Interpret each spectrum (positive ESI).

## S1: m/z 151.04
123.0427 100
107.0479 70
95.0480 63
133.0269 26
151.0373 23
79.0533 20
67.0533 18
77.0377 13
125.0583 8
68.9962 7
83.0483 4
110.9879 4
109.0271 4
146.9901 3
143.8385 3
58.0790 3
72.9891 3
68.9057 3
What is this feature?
Formula: undetermined. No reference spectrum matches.

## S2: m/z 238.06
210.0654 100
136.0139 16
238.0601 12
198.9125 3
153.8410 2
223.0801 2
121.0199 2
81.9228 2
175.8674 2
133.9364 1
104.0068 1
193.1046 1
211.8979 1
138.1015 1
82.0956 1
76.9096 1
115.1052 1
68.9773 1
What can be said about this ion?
Formula: undetermined. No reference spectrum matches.

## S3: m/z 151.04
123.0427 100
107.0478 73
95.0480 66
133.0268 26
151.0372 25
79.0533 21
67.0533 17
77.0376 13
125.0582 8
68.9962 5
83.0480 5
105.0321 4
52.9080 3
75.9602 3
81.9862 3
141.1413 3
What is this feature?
Formula: undetermined. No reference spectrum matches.

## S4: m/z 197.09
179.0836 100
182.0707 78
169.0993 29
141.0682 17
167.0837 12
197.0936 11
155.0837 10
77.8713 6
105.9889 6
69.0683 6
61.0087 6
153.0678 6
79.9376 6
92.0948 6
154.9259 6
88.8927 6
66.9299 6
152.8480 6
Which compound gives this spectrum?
By mass alone: 69.0683 C5H9+. Formula: undetermined. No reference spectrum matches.

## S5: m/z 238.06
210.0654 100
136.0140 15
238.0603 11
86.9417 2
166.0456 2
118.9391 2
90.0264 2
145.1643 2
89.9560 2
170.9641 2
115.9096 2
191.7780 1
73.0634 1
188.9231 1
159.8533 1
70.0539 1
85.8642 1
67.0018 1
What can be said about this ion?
Formula: undetermined. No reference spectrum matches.

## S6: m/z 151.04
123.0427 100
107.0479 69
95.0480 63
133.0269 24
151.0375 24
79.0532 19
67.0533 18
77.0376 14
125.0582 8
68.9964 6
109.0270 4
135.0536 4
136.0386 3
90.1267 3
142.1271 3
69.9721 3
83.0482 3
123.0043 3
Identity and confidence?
Formula: undetermined. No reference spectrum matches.

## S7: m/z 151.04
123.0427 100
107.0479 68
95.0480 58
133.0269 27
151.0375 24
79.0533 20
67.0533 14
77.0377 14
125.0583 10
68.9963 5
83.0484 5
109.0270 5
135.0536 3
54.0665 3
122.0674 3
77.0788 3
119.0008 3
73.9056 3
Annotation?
Formula: undetermined. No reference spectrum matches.

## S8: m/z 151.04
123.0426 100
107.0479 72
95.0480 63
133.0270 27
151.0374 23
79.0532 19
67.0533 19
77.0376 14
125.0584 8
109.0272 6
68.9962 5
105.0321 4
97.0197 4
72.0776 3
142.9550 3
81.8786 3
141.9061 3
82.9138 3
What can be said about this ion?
Formula: undetermined. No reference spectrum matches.

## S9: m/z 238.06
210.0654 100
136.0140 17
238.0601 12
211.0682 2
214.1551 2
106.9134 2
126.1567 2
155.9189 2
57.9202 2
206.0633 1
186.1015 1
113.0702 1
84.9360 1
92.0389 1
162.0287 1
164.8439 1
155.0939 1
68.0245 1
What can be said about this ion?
Formula: undetermined. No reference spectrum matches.

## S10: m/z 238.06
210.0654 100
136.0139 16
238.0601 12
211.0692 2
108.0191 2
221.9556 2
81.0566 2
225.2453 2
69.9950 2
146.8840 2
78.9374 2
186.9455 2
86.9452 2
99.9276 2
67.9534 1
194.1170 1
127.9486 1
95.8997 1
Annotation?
Formula: undetermined. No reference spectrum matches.

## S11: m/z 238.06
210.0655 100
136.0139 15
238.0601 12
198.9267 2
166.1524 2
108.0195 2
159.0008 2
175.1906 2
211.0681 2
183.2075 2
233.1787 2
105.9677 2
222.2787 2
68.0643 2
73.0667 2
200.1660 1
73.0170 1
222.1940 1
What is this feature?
Formula: undetermined. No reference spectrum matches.

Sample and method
Acquired on: LTQ Orbitrap
Material: polyphenol standard compound
Run type: standard
Extract: 75% methanol with 0.1% formic acid
Dataset: MSn study of polyphenol standards
